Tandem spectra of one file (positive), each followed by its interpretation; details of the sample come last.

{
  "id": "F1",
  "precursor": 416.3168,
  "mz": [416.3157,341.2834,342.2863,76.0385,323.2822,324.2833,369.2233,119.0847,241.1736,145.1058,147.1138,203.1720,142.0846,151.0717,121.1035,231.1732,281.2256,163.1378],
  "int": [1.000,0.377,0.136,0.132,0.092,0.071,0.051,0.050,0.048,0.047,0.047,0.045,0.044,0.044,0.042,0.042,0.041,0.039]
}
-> Ion formula C26H42NO3+; adduct and structure open. Elutes at 623 s.

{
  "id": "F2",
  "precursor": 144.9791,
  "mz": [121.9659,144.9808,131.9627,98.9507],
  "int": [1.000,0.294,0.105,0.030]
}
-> Reads as inorganic or metal-containing ion. This scan alone may not settle the call. Elutes at 626 s.

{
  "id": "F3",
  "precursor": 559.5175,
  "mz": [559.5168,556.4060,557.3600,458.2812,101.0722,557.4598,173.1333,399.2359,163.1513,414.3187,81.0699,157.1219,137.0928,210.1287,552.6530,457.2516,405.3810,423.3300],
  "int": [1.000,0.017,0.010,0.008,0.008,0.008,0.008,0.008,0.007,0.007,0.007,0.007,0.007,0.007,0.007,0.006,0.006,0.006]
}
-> Ion formula C34H68N2NaO2+; adduct and structure open. This ion alone may not settle the call. Elutes at 629 s.

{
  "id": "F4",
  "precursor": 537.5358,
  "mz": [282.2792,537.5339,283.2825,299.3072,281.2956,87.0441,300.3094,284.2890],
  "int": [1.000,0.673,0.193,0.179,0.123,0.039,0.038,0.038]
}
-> [M+H]+ of C34H68N2O2; a weak lead is N-[2-(hexadecanoylamino)ethyl]hexadecanamide, CCCCCCCCCCCCCCCC(=O)NCCNC(=O)CCCCCCCCCCCCCCC or something close to it. Likely class: Fatty Acyls. Elutes at 627 s.
Peak assignments: 537.5339: precursor | 299.3072: C18H39N2O+ | 282.2792: C18H36NO+ | 281.2956: C18H37N2+
Structure candidates for C34H68N2O2 [M+H]+, most likely first: N-[2-(hexadecanoylamino)ethyl]hexadecanamide, CCCCCCCCCCCCCCCC(=O)NCCNC(=O)CCCCCCCCCCCCCCC (66%) | not listed (34%)

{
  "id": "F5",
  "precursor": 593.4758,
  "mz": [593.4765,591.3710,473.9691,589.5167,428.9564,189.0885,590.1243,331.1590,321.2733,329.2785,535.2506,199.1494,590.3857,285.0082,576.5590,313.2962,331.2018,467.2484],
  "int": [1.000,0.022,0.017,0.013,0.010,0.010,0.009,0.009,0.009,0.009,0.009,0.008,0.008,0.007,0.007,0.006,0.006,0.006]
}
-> Best ion formula, uncertain: C36H65O6+. This scan alone may not settle the call. Elutes at 617 s.

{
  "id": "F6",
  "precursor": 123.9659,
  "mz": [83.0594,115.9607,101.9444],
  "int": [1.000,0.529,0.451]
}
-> Reads as inorganic or metal-containing ion. This scan alone may not settle the call. Elutes at 625 s.

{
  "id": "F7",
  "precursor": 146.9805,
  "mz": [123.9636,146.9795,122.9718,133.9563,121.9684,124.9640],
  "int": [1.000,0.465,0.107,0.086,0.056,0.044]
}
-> Reads as inorganic or metal-containing ion. Elutes at 609 s.

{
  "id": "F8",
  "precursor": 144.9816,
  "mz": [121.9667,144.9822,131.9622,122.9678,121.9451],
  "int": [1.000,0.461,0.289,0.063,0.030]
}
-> Reads as inorganic or metal-containing ion. Elutes at 629 s.

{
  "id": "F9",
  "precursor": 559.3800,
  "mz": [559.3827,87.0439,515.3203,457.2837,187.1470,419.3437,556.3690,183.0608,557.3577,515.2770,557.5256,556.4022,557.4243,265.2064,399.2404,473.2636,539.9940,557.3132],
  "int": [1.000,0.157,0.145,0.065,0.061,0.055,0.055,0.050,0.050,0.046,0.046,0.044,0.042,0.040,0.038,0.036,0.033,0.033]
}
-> Low-mass fragments fit 87.0439 C4H7O2+. Elutes at 617 s.

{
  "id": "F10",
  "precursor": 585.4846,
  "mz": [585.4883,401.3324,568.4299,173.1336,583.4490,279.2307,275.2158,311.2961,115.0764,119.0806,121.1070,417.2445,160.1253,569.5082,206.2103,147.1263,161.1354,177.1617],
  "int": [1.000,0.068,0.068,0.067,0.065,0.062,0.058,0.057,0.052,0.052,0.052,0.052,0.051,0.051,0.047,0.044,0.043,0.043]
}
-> Best ion formula, uncertain: C36H66NaO4+. This ion alone may not settle the call. Elutes at 600 s.

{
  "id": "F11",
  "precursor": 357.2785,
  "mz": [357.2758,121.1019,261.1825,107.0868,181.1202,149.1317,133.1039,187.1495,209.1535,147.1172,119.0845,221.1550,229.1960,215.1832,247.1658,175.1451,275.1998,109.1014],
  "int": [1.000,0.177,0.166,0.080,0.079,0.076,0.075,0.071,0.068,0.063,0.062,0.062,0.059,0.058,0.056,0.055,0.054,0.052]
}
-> Low-mass fragments fit 147.1172 C11H15+, 121.1019 C9H13+, 109.1014 C8H13+. Elutes at 615 s.

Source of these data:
Organism or sample type: Homo sapiens
Mass spectrometer: maXis
Study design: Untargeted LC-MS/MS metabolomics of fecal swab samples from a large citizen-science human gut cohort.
Clinical group: unhealthy (not otherwise specified)
Extract: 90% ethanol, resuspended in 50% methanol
Material: feces
Data set: AmericanGut3K dataset
Keywords: Fecal
